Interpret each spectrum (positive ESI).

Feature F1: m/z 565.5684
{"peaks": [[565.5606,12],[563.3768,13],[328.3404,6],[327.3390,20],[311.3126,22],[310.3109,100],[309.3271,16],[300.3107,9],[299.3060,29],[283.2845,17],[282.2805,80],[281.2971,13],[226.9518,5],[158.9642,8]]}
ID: [M+H]+ of C36H72N2O2; probably N-[2-(hexadecanoylamino)ethyl]octadecanamide, CCCCCCCCCCCCCCCCCC(=O)NCCNC(=O)CCCCCCCCCCCCCCC or a near isomer. Likely class: Fatty Acyls. RT 10.4 min.
Candidates for C36H72N2O2 [M+H]+, with the chance of each: N-[2-(hexadecanoylamino)ethyl]octadecanamide, CCCCCCCCCCCCCCCCCC(=O)NCCNC(=O)CCCCCCCCCCCCCCC (73%); not listed (27%)
Fragment ions: 282.2805 C18H36NO+; 299.3060 C18H39N2O+; 309.3271 C20H41N2+; 310.3109 C20H40NO+; 327.3390 C20H43N2O+

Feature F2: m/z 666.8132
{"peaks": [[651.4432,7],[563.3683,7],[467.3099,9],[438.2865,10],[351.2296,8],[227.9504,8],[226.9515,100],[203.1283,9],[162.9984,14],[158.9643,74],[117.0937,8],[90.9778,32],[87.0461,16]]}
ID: Likely inorganic or metal-containing ion. RT 11.6 min.

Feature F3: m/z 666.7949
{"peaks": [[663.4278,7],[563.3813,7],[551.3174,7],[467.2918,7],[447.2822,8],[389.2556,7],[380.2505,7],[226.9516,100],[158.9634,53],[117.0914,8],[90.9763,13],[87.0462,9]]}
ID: Likely inorganic or metal-containing ion. RT 11.7 min.

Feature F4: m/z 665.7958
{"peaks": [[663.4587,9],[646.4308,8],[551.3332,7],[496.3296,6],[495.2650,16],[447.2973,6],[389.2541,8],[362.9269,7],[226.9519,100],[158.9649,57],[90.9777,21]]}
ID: Likely inorganic or metal-containing ion. RT 11.7 min.

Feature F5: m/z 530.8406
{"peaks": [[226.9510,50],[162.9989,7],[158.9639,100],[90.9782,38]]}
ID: Probably not a sample metabolite as such: salt cluster ion, C5H9O12Cl2Na7K+. RT 11.9 min.

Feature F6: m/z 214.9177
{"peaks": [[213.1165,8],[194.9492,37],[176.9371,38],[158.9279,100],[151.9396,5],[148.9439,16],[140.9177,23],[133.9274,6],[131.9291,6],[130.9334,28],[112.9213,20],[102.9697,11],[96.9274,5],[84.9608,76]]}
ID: Likely inorganic or metal-containing ion. RT 12.4 min.

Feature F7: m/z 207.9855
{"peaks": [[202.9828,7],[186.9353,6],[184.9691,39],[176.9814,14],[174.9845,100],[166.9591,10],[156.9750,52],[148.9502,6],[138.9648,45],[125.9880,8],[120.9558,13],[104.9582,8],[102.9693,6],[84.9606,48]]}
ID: Likely inorganic or metal-containing ion. RT 12.5 min.

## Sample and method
Source: Mus musculus
Acquired on: maXis
Study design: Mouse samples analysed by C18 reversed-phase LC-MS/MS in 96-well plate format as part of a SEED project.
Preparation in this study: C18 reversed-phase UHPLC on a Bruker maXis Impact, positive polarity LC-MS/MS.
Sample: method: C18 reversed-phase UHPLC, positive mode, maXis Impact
Project: SEED - select analysis files
Accession: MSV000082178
